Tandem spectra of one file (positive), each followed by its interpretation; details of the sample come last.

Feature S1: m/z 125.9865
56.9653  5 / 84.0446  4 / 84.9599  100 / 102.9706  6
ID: Probably not a sample metabolite as such: calcium adduct ion, CaC3H4NO2+. Confidence 0.65. RT 360 s.

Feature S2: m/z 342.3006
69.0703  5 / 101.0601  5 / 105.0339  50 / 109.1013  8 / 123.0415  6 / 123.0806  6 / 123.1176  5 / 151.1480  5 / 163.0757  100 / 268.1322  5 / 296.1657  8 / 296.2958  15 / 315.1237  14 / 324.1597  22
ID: C20H40NO3+; most likely C20H39NO3 as [M+H]+. No structure assigned. RT 342 s.

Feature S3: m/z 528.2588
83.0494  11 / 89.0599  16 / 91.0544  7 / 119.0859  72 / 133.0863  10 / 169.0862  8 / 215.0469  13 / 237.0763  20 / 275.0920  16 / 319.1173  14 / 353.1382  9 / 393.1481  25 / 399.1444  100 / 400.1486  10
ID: C29H38NO8+; most likely C29H34O8 as [M+NH4]+. No structure assigned. A better scan would help confirm this. Confidence 0.86. RT 340 s.
Peaks:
- 83.0494 = C5H7O+
- 91.0544 = C7H7+
- 119.0859 = C9H11+
- 169.0862 = C9H13O3+
- 237.0763 = C12H13O5+
- 275.0920 = C15H15O5+
- 319.1173 = C17H19O6+
- 353.1382 = C21H21O5+
- 399.1444 = C22H23O7+

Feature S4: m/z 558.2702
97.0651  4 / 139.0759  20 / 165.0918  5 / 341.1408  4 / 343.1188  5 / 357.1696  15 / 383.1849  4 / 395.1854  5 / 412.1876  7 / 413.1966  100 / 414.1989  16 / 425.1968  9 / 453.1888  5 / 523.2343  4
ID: Best ion formula, uncertain: C30H40NO9+. Confidence 0.55. RT 349 s.
Peaks:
- 139.0759 = C8H11O2+
- 165.0918 = C10H13O2+
- 343.1188 = C19H19O6+
- 357.1696 = C21H25O5+
- 395.1854 = C24H27O5+
- 413.1966 = C24H29O6+
- 425.1968 = C25H29O6+
- 523.2343 = C30H35O8+ loss of H2O + NH3

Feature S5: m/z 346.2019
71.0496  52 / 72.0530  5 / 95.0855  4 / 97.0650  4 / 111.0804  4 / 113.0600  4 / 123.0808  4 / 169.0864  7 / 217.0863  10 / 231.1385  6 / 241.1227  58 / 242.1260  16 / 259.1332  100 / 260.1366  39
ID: Best ion formula, uncertain: C20H28NO4+. Confidence 0.62. RT 343 s.
Peaks:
- 71.0496 = C4H7O+
- 97.0650 = C6H9O+
- 111.0804 = C7H11O+
- 113.0600 = C6H9O2+
- 169.0864 = C9H13O3+
- 217.0863 = C13H13O3+
- 231.1385 = C15H19O2+
- 241.1227 = C16H17O2+
- 259.1332 = C16H19O3+ loss of C4H9NO
Possible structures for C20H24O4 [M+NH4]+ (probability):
- (4-butanoyloxy-2,3-dimethylnaphthalen-1-yl) butanoate, CCCC(=O)Oc1c(C)c(C)c(OC(=O)CCC)c2ccccc12 (7%)
- Cc1c(C)c(OC(=O)C(C)C)c2ccccc2c1OC(=O)C(C)C (6%)
- CCc1cc(OC(=O)C(C)C)c2ccccc2c1OC(=O)C(C)C (3%)
- none of these (84%)

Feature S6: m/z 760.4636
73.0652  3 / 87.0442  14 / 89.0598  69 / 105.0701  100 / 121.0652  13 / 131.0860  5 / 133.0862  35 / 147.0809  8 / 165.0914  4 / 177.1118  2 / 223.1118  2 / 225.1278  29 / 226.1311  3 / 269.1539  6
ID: Low-mass fragments fit 133.0862 C6H13O3+, 131.0860 C10H11+, 121.0652 C8H9O+, 105.0701 C8H9+, 89.0598 C4H9O2+, 87.0442 C4H7O2+. No formula scored well. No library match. RT 363 s.

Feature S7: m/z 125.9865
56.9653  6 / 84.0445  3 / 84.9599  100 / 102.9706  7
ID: Probably not a sample metabolite as such: calcium adduct ion, CaC3H4NO2+. Confidence 0.65. RT 335 s.

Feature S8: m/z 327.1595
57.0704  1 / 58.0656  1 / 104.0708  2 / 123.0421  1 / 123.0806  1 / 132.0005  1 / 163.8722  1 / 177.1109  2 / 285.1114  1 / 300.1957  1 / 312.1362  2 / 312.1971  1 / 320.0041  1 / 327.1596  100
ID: Best ion formula, uncertain: C20H23O4+. RT 353 s.

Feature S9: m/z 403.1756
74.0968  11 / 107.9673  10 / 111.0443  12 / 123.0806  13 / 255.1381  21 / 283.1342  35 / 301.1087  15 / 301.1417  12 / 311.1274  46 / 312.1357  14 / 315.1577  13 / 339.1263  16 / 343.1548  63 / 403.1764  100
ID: C22H27O7+; most likely C22H26O7 as [M+H]+. No structure assigned. Confidence 0.88. RT 355 s.
Peaks:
- 111.0443 = C6H7O2+
- 255.1381 = C17H19O2+
- 283.1342 = C18H19O3+
- 301.1087 = C17H17O5+
- 311.1274 = C19H19O4+ loss of C3H8O3
- 312.1357 = C19H20O4+•
- 343.1548 = C20H23O5+ loss of C2H4O2
- 403.1764 = C22H27O7+ (precursor)

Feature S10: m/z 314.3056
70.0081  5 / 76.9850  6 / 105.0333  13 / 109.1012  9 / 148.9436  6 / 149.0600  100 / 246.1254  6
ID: The ion is C19H40NO2+. A better scan would help confirm this. RT 363 s.

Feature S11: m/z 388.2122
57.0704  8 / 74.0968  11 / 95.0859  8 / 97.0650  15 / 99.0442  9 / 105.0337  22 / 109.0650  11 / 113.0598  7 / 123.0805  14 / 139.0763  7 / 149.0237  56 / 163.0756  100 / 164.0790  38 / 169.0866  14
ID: Best ion formula, uncertain: C22H30NO5+. Confidence 0.75. RT 358 s.
Peaks:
- 57.0704 = C4H9+
- 95.0859 = C7H11+
- 97.0650 = C6H9O+
- 99.0442 = C5H7O2+
- 105.0337 = C7H5O+
- 109.0650 = C7H9O+
- 113.0598 = C6H9O2+
- 139.0763 = C8H11O2+
- 149.0237 = C8H5O3+
- 163.0756 = C10H11O2+
- 169.0866 = C9H13O3+

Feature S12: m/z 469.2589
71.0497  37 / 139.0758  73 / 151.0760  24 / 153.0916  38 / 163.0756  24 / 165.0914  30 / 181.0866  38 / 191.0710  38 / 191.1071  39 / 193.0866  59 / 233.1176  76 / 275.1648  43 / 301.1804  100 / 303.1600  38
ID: C28H37O6+; most likely C28H36O6 as [M+H]+. No structure assigned. A better scan would help confirm this. Confidence 0.76. RT 348 s.
Peaks:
- 71.0497 = C4H7O+
- 139.0758 = C8H11O2+
- 151.0760 = C9H11O2+
- 153.0916 = C9H13O2+
- 163.0756 = C10H11O2+
- 165.0914 = C10H13O2+
- 181.0866 = C10H13O3+
- 191.0710 = C11H11O3+
- 191.1071 = C12H15O2+
- 193.0866 = C11H13O3+
- 233.1176 = C14H17O3+
- 275.1648 = C17H23O3+
- 301.1804 = C19H25O3+
- 303.1600 = C18H23O4+

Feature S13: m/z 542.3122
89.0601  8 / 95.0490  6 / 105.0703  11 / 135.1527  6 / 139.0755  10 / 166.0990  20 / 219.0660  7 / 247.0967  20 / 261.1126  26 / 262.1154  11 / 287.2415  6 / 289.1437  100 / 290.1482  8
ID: Low-mass fragments fit 105.0703 C8H9+, 95.0490 C6H7O+, 89.0601 C4H9O2+. No formula scored well. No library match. RT 354 s.

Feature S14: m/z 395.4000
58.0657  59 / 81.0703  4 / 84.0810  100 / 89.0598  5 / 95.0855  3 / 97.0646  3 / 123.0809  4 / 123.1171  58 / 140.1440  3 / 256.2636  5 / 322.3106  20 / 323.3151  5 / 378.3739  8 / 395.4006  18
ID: Likely N-(2,2,6,6-tetramethylpiperidin-4-yl)hexadecanamide, CCCCCCCCCCCCCCCC(=O)NC1CC(C)(C)NC(C)(C)C1 or a close isomer (C25H50N2O, [M+H]+). Class: Fatty Acyls. Confidence 0.70. RT 349 s.
Peaks:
- 58.0657 = C3H8N+
- 84.0810 = C5H10N+
- 123.1171 = C9H15+
- 256.2636 = C16H34NO+
- 322.3106 = C21H40NO+ loss of C4H11N
- 378.3739 = C25H48NO+ loss of NH3
- 395.4006 = C25H51N2O+ (precursor)
Possible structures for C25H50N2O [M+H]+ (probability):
- N-(2,2,6,6-tetramethylpiperidin-4-yl)hexadecanamide, CCCCCCCCCCCCCCCC(=O)NC1CC(C)(C)NC(C)(C)C1 (70%)
- none of these (30%)

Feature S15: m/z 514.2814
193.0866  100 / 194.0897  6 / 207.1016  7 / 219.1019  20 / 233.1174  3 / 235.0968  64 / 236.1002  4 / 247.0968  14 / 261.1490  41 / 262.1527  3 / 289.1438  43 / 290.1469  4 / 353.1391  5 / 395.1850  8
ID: Best ion formula, uncertain: C29H40NO7+. Confidence 0.58. RT 341 s.
Peaks:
- 193.0866 = C11H13O3+
- 207.1016 = C12H15O3+
- 219.1019 = C13H15O3+
- 235.0968 = C13H15O4+
- 247.0968 = C14H15O4+
- 261.1490 = C16H21O3+
- 289.1438 = C17H21O4+
- 353.1391 = C21H21O5+
- 395.1850 = C24H27O5+

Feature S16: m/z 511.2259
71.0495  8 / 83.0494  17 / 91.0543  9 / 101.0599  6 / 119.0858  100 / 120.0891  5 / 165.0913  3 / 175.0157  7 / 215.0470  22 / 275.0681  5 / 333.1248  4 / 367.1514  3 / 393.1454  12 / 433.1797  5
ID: Best ion formula, uncertain: C29H36O6P+. Confidence 0.78. RT 340 s.
Peaks:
- 71.0495 = C4H7O+
- 83.0494 = C5H7O+
- 91.0543 = C7H7+
- 101.0599 = C5H9O2+
- 119.0858 = C9H11+
- 175.0157 = C6H8O4P+
- 215.0470 = C9H12O4P+
- 275.0681 = C11H16O6P+
- 333.1248 = C18H22O4P+
- 393.1454 = C20H26O6P+
- 433.1797 = C23H30O6P+ loss of C6H6
Possible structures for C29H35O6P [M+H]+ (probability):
- CC(C)(c1ccccc1)c1ccc(OP2(=O)OCC(CO)(CO)CO2)c(C(C)(C)c2ccccc2)c1 (in silico) (10%)
- none of these (90%)

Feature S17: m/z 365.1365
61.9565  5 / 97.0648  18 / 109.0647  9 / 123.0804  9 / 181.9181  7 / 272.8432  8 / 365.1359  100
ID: The ion is C20H22NaO5+. A better scan would help confirm this. Confidence 0.91. RT 356 s.
Peaks:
- 97.0648 = C6H9O+
- 109.0647 = C7H9O+
- 365.1359 = C20H22NaO5+ (precursor)

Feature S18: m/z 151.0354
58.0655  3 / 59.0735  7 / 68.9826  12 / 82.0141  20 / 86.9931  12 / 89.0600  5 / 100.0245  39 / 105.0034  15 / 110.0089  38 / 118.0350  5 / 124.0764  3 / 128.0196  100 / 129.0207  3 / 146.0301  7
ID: Probably not a sample metabolite as such: magnesium adduct ion, MgC5H7N2O2+. Confidence 0.79. RT 336 s.

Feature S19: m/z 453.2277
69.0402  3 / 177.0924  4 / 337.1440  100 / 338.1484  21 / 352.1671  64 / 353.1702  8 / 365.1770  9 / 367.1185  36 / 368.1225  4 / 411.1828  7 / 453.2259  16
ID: C27H33O6+; most likely C27H32O6 as [M+H]+. No structure assigned. Confidence 0.89. RT 346 s.
Peaks:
- 337.1440 = C21H21O4+
- 352.1671 = C22H24O4+•
- 367.1185 = C21H19O6+ loss of C6H14
- 453.2259 = C27H33O6+ (precursor)

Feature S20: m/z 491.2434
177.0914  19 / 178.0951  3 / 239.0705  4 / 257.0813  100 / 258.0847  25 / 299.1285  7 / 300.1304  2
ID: C30H35O6+; most likely C30H34O6 as [M+H]+. No structure assigned. Confidence 0.75. RT 346 s.
Peaks:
- 177.0914 = C11H13O2+
- 257.0813 = C15H13O4+
- 299.1285 = C18H19O4+

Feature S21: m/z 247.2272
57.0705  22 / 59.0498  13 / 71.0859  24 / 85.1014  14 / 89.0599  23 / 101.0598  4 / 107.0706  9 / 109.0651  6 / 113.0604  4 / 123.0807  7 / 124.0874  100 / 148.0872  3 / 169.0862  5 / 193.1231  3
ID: The ion is C14H31O3+. RT 346 s.

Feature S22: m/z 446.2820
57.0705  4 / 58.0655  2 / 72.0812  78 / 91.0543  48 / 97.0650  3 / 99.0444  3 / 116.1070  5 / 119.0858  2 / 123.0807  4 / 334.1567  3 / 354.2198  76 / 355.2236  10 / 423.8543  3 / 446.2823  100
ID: Tentatively Strepthonium A, CC(C)(C)CC(C)(C)c1ccc(OCCOCC[N+](C)(C)Cc2ccccc2)c(Cl)c1 (C27H41ClNO2, [M]+). Class: Benzene and substituted derivatives. Confidence 0.57. RT 337 s.
Peaks:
- 57.0705 = C4H9+
- 72.0812 = C4H10N+
- 91.0543 = C7H7+
- 116.1070 = C6H14NO+
- 354.2198 = C20H33ClNO2+ loss of C7H8
- 446.2823 = C27H41ClNO2+ (precursor)
Possible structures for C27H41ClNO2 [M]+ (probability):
- Strepthonium A, CC(C)(C)CC(C)(C)c1ccc(OCCOCC[N+](C)(C)Cc2ccccc2)c(Cl)c1 (57%)
- none of these (43%)

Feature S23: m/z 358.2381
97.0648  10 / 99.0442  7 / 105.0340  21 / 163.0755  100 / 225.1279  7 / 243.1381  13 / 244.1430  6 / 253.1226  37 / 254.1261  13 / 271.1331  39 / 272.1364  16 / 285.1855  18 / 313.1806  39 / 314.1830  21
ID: Best ion formula, uncertain: C22H32NO3+. Confidence 0.85. RT 342 s.
Peaks:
- 97.0648 = C6H9O+
- 99.0442 = C5H7O2+
- 105.0340 = C7H5O+
- 163.0755 = C10H11O2+
- 225.1279 = C16H17O+
- 243.1381 = C16H19O2+
- 271.1331 = C17H19O3+ loss of C5H13N
- 285.1855 = C19H25O2+ loss of C3H7NO
- 313.1806 = C20H25O3+ loss of C2H7N

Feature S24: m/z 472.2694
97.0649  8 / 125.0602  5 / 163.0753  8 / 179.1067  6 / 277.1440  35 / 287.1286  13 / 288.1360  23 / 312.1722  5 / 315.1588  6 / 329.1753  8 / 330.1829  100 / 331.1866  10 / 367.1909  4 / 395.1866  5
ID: Best ion formula, uncertain: C27H38NO6+. Confidence 0.59. RT 335 s.
Peaks:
- 97.0649 = C6H9O+
- 125.0602 = C7H9O2+
- 163.0753 = C10H11O2+
- 179.1067 = C11H15O2+
- 277.1440 = C16H21O4+
- 287.1286 = C17H19O4+
- 288.1360 = C17H20O4+•
- 315.1588 = C19H23O4+
- 329.1753 = C20H25O4+
- 330.1829 = C20H26O4+•
- 395.1866 = C24H27O5+ loss of C3H11NO

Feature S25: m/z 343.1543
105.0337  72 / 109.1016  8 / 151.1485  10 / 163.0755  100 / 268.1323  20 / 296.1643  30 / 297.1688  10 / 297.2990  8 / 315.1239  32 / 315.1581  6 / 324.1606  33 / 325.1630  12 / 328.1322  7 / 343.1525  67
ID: Neutral losses: C2H4 to 315.1239. Low-mass fragments fit 109.1016 C8H13+. No formula scored well. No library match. RT 338 s.

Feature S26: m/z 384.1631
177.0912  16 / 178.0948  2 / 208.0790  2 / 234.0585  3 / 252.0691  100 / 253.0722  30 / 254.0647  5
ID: C22H26NO3S+; most likely C22H25NO3S as [M+H]+. No structure assigned. Confidence 0.90. RT 360 s.
Peaks:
- 177.0912 = C11H13O2+
- 252.0691 = C12H14NO3S+
- 254.0647 = C15H12NOS+

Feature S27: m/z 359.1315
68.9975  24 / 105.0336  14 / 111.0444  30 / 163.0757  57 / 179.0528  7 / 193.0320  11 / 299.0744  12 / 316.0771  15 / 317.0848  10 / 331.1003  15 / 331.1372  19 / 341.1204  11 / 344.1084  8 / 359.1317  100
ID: Best ion formula, uncertain: C20H23O4S+. Confidence 0.64. RT 353 s.
Peaks:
- 68.9975 = C3HO2+
- 105.0336 = C7H5O+
- 111.0444 = C6H7O2+
- 163.0757 = C10H11O2+
- 179.0528 = C10H11OS+
- 193.0320 = C10H9O2S+
- 299.0744 = C17H15O3S+ loss of C3H8O
- 316.0771 = C17H16O4S+•
- 317.0848 = C17H17O4S+ loss of C3H6
- 331.1003 = C18H19O4S+ loss of C2H4
- 331.1372 = C19H23O3S+ loss of CO
- 341.1204 = C20H21O3S+ loss of H2O
- 344.1084 = C19H20O4S+•
- 359.1317 = C20H23O4S+ (precursor)

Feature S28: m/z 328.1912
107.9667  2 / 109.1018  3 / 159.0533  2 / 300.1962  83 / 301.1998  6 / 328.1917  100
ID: The ion is C20H26NO3+. A better scan would help confirm this. Confidence 0.97. RT 357 s.
Peaks:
- 300.1962 = C19H26NO2+ loss of CO
- 328.1917 = C20H26NO3+ (precursor)

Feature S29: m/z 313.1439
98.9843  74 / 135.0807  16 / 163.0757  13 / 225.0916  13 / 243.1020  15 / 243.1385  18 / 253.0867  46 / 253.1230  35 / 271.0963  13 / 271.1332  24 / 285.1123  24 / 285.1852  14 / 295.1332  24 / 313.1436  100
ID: The ion is C19H21O4+. Confidence 1.00. RT 338 s.
Peaks:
- 135.0807 = C9H11O+
- 163.0757 = C10H11O2+
- 225.0916 = C15H13O2+ loss of C4H8O2
- 243.1020 = C15H15O3+ loss of C4H6O
- 243.1385 = C16H19O2+ loss of C3H2O2
- 253.0867 = C16H13O3+ loss of C3H8O
- 253.1230 = C17H17O2+ loss of C2H4O2
- 271.0963 = C16H15O4+ loss of C3H6
- 271.1332 = C17H19O3+ loss of C2H2O
- 285.1123 = C17H17O4+ loss of C2H4
- 295.1332 = C19H19O3+ loss of H2O
- 313.1436 = C19H21O4+ (precursor)

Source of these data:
Species: Homo sapiens
MS platform: Q Exactive
Material: tooth crown (enamel and dentin)
Treatment: peroxymonosulfate bleaching
Method: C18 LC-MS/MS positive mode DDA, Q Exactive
Project: phase 3 300 human teeth samples
Keywords: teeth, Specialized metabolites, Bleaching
